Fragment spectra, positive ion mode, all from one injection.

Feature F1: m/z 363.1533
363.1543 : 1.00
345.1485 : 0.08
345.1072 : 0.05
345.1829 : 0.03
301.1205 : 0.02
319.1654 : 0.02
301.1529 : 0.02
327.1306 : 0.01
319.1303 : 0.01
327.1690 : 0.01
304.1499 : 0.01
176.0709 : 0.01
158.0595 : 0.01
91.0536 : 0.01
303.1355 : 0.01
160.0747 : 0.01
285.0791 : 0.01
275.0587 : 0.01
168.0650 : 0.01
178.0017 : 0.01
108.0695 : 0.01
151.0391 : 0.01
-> Low-mass fragments fit 168.0650 C8H10NO3+, 160.0747 C10H10NO+, 91.0536 C7H7+. No confident formula. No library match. Retention 122 s.

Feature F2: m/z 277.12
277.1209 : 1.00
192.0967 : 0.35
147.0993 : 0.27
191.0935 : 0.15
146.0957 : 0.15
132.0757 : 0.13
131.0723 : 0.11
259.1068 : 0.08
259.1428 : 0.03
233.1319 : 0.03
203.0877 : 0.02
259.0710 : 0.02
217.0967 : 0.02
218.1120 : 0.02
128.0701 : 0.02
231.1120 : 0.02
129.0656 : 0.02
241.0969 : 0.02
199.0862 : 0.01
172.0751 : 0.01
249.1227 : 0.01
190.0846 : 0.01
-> Low-mass fragments fit 146.0957 C10H12N+, 129.0656 C5H9N2O2+, 128.0701 C6H10NO2+. No confident formula. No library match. Retention 144 s.

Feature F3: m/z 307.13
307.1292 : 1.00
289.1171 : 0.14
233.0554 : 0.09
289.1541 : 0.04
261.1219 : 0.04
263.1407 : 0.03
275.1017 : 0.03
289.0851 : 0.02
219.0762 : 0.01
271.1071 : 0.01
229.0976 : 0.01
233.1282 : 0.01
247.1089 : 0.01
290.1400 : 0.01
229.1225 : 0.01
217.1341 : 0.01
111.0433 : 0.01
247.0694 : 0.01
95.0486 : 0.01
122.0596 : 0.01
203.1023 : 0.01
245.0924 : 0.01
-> Low-mass fragments fit 122.0596 C7H8NO+, 111.0433 C6H7O2+, 95.0486 C6H7O+. No confident formula. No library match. Retention 117 s.

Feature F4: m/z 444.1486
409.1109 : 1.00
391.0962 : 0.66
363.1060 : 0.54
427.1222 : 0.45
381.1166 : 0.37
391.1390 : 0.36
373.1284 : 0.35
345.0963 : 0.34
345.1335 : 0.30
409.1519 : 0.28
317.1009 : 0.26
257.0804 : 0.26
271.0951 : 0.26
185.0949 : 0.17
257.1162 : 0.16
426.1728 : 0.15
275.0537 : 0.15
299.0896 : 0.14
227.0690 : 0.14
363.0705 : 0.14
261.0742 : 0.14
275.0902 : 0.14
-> No confident formula. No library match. Retention 129 s.

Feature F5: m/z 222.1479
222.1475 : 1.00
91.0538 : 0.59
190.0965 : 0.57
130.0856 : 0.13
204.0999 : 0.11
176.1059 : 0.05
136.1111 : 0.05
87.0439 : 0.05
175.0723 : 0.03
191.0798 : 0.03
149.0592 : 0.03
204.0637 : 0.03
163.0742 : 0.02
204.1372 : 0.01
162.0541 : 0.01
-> Low-mass fragments fit 136.1111 C9H14N+, 130.0856 C6H12NO2+, 91.0538 C7H7+, 87.0439 C4H7O2+. No confident formula. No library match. Retention 144 s.

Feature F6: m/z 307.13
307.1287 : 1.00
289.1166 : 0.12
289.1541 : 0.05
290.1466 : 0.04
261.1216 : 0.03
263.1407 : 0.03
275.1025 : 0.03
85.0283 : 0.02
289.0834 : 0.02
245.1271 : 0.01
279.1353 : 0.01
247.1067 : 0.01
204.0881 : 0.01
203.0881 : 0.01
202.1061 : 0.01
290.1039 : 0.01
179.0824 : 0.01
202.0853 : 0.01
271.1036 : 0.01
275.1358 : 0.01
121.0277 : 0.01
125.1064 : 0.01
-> Low-mass fragments fit 125.1064 C7H13N2+, 85.0283 C4H5O2+. No confident formula. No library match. Retention 140 s.

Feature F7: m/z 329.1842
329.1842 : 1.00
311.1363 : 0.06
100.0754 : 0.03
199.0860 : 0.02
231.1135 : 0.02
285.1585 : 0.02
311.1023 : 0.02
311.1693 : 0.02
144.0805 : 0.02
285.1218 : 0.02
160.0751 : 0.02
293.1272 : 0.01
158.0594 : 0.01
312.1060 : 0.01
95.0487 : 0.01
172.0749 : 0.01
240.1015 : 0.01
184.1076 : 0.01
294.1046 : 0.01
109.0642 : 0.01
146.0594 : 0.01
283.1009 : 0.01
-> Low-mass fragments fit 144.0805 C10H10N+, 109.0642 C7H9O+, 100.0754 C5H10NO+, 95.0487 C6H7O+. No confident formula. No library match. Retention 147 s.

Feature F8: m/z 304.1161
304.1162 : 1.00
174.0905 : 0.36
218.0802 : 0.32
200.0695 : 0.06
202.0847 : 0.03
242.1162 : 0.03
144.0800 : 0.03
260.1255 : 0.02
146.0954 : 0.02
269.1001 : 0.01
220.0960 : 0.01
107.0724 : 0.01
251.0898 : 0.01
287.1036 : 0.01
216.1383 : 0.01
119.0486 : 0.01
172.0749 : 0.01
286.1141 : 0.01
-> Low-mass fragments fit 146.0954 C10H12N+, 144.0800 C10H10N+. No confident formula. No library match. Retention 145 s.

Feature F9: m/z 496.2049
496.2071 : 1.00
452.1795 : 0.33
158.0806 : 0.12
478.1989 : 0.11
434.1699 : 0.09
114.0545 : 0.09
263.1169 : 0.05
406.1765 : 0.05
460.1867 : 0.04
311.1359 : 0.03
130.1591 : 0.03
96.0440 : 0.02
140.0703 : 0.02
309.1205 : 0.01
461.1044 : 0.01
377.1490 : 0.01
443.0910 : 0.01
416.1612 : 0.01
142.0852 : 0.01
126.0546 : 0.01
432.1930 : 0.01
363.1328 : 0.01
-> Low-mass fragments fit 158.0806 C7H12NO3+, 140.0703 C7H10NO2+, 114.0545 C5H8NO2+, 96.0440 C5H6NO+. No confident formula. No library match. Retention 157 s.

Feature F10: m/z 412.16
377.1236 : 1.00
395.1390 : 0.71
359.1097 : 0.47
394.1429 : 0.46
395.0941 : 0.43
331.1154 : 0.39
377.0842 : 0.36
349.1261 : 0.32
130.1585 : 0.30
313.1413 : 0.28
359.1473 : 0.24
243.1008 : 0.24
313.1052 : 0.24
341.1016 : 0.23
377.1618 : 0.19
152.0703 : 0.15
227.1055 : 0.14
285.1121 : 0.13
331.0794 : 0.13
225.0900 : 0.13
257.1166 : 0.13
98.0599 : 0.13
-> Low-mass fragments fit 152.0703 C8H10NO2+, 130.1585 C8H20N+, 98.0599 C5H8NO+. No confident formula. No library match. Retention 151 s.

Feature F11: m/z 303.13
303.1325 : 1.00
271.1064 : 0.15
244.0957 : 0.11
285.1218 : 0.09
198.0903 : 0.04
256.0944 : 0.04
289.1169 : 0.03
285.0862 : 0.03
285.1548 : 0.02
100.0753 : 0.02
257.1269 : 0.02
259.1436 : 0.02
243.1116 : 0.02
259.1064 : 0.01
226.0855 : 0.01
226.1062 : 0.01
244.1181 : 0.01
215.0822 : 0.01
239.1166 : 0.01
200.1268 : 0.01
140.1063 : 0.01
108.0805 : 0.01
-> Low-mass fragments fit 140.1063 C8H14NO+, 100.0753 C5H10NO+. No confident formula. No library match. Retention 134 s.

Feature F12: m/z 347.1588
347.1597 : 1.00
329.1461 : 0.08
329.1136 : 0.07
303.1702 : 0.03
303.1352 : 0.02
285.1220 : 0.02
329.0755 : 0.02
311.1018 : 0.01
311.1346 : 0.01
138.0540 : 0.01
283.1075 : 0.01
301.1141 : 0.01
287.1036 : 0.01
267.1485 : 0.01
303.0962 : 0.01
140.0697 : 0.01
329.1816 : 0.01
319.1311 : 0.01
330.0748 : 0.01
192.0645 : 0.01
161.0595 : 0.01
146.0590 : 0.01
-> Low-mass fragments fit 146.0590 C9H8NO+, 140.0697 C7H10NO2+, 138.0540 C7H8NO2+. No confident formula. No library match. Retention 118 s.

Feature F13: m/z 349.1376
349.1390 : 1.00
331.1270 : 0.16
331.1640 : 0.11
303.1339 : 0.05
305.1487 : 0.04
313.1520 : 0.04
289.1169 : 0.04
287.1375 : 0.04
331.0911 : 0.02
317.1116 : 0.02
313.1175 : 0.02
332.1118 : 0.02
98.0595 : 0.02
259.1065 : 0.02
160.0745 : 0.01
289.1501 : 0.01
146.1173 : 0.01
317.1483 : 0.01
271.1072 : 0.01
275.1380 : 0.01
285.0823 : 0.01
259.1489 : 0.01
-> Low-mass fragments fit 146.1173 C7H16NO2+, 98.0595 C5H8NO+. No confident formula. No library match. Retention 127 s.

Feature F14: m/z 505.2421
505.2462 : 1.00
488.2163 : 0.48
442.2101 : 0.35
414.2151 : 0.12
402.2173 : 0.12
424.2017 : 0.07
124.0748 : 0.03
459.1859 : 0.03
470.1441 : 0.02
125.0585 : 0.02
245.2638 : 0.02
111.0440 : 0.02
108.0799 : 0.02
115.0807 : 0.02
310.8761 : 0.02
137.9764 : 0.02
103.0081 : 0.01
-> Low-mass fragments fit 124.0748 C7H10NO+. No confident formula. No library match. Retention 150 s.

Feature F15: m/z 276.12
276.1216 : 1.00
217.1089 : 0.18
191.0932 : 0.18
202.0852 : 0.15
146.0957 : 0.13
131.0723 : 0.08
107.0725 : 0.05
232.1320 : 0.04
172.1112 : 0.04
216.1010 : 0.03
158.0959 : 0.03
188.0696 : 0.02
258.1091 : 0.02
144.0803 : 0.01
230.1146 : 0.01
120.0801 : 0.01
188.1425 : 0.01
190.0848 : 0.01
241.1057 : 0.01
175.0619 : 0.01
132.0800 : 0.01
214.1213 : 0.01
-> Low-mass fragments fit 146.0957 C10H12N+. No confident formula. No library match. Retention 151 s.

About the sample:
Source given for the study: environmental samples
Mass spectrometer: Q Exactive
Run details: method: C18 reverse phase, positive mode, Q Exactive; extract: solid phase extraction (PPL), methanol; material: soil dissolved organic matter; setting: Amazon rain-forest soil
Project: Soil DOM
